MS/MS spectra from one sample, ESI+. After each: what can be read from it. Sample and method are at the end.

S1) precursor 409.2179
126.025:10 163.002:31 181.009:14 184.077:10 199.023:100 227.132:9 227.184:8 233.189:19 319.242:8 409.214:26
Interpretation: Ion formula probably C20H34NaO7+. This scan alone may not settle the call. Confidence 0.75. Elutes at 313 s.
Peak formulas, by exact mass: m/z 181.009 C6H6NaO5+; m/z 233.189 C16H25O+; m/z 409.214 precursor

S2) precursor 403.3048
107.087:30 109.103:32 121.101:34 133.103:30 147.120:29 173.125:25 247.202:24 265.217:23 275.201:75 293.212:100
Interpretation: By mass alone: 121.101 C9H13+. Formula: undetermined. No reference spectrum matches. Elutes at 366 s.

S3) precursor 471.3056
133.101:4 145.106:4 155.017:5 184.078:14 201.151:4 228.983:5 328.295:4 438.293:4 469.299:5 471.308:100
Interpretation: By mass alone: 133.101 C10H13+. Formula: undetermined. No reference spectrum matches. Elutes at 365 s.

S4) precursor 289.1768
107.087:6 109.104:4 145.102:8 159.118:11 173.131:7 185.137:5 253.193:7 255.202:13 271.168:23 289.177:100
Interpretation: Ion formula probably C16H26NaO3+. Elutes at 291 s.

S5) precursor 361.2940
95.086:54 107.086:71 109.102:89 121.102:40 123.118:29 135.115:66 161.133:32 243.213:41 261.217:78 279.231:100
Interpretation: Ion C20H41O5+, likely [M+H]+ of C20H40O5; structure open. Elutes at 316 s.

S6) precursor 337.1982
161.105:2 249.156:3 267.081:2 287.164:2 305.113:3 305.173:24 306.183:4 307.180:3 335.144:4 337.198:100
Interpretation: Mass differences fit CH4O to 305.173. Formula: undetermined. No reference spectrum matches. Elutes at 219 s.

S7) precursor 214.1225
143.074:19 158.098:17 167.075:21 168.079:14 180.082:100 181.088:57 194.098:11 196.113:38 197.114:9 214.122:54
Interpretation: Mass differences fit H2O to 196.113. Tentative formulas, best first: C14H16NO+ 0.95. If right, neutral C14H15NO, [M+H]+. Under C14H16NO+: assigned ions: 196.113 C14H14N+, 180.082 C13H10N+. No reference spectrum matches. Elutes at 351 s.

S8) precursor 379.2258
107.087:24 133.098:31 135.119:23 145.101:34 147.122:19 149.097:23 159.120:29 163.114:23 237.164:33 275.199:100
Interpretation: By mass alone: 149.097 C10H13O+, 145.101 C11H13+. Formula: undetermined. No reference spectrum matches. Elutes at 346 s.

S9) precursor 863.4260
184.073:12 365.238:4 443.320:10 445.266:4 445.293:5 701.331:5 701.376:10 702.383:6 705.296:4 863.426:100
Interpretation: Mass differences fit C6H10O5 to 701.376. Formula: undetermined. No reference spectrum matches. Elutes at 346 s.

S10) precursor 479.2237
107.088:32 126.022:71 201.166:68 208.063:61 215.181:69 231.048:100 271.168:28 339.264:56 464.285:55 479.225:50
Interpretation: Formula: undetermined. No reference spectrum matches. Elutes at 283 s.

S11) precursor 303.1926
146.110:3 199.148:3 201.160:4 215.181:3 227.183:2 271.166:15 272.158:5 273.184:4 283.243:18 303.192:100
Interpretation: Mass differences fit CH4O to 271.166. Formula: undetermined. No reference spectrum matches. Elutes at 338 s.

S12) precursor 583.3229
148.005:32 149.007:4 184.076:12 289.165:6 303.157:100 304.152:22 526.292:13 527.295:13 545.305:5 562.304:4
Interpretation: Ion formula probably C32H48NaO8+. Confidence 0.54. Elutes at 295 s.
Peak formulas, by exact mass: m/z 289.165 C14H25O6+; m/z 545.305 C29H46NaO8+ loss of C3H2

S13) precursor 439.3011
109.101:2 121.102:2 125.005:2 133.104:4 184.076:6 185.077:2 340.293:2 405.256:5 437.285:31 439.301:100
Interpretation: By mass alone: 121.102 C9H13+, 109.101 C8H13+. Formula: undetermined. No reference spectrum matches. Elutes at 406 s.

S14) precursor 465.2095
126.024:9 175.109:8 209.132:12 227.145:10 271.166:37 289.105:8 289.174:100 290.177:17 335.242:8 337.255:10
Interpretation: Ion formula probably C22H34NaO9+. Much of the strong signal is not assigned to this ion. Elutes at 262 s.

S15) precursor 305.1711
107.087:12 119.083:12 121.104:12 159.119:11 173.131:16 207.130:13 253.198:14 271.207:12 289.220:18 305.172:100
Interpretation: Ion formula probably C16H26NaO4+. Another ion of the same compound would help confirm this. Elutes at 263 s.

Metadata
Source given for the study: animalia
Mass spectrometer: maXis
Preparation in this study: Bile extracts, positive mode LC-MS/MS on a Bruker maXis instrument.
Material: bile
Method: positive mode LC-MS/MS, maXis
Project: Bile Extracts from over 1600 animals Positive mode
